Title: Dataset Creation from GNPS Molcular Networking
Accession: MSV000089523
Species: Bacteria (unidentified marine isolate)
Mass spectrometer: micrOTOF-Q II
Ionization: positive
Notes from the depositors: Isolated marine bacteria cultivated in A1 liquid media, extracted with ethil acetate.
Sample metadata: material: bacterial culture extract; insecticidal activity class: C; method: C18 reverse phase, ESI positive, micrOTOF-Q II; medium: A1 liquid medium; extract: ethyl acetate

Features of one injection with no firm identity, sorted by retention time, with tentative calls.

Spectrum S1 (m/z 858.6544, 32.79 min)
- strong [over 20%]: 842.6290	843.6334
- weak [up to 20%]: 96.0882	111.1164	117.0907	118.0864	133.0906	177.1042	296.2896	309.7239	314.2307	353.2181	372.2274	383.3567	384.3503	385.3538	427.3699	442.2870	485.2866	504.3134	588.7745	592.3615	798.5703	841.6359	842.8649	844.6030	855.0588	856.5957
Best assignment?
Low-mass fragments fit 118.0864 C5H12NO2+, 111.1164 C8H15+. Formula: undetermined. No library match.

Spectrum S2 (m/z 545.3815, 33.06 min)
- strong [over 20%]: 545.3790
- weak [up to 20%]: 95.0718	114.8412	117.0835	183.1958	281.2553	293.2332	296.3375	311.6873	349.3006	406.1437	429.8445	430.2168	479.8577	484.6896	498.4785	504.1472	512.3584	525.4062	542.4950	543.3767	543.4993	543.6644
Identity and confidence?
Best ion formula, uncertain: C28H58KO7+. This ion alone may not settle the call.

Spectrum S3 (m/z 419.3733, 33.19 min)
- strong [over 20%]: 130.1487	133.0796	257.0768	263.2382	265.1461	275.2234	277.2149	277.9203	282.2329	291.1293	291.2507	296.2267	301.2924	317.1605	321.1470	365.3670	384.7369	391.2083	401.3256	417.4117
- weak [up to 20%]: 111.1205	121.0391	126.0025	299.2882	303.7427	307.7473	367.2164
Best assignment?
Best ion formula, uncertain: C24H51O5+. This ion alone may not settle the call. Much of the strong signal is not assigned to this ion.

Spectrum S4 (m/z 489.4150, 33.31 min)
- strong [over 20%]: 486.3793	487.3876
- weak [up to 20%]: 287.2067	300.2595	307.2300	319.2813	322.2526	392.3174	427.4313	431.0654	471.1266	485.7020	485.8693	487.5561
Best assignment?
Best ion formula, uncertain: C28H57O6+. This ion alone may not settle the call. Much of the strong signal is not assigned to this ion.

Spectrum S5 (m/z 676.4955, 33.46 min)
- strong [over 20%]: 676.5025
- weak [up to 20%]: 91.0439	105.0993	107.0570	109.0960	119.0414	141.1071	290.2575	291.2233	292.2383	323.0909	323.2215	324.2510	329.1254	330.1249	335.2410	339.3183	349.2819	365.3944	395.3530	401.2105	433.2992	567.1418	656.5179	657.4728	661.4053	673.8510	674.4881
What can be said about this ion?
Composition C34H71NNaO10+; not identified further. This ion alone may not settle the call.

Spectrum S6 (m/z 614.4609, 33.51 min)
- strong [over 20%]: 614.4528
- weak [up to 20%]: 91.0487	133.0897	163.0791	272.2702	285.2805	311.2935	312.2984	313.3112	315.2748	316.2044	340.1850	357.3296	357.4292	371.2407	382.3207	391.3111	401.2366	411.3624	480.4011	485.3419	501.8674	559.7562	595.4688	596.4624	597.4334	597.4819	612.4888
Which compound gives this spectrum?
Losses from the precursor: NH3 to 597.4334. Formula: undetermined. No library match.

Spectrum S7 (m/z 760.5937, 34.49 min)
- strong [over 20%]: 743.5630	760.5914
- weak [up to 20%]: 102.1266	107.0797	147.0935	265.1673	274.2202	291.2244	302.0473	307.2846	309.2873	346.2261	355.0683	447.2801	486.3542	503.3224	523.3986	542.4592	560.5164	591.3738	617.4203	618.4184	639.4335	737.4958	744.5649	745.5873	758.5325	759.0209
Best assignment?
Losses from the precursor: NH3 to 743.5630. Low-mass fragments fit 107.0797 C3H11N2O2+, 102.1266 C6H16N+. Formula: undetermined. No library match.

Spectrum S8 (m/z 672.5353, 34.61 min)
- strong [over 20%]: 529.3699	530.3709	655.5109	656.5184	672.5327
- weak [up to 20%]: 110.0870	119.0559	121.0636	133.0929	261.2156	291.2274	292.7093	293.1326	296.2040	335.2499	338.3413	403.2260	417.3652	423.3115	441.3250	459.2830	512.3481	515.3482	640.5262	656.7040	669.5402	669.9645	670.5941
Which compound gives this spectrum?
Tentative formulas, best first: C37H74N3O5S+ 0.11. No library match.

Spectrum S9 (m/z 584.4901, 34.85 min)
- strong [over 20%]: 315.1759	441.3187 [C25H45O6+]	442.3231	584.4865 [precursor]
- weak [up to 20%]: 109.1044	130.1549	133.0845	276.2385	291.2376	299.3148	316.1854	317.1447	329.1913	335.2584	398.3004	442.8312	443.3186	455.2758	463.0771	471.8183	526.4173	530.3857	534.5829	564.4055	567.4441	568.4468	569.4289	582.5576
What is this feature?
Best ion formula, uncertain: C34H66NO6+.
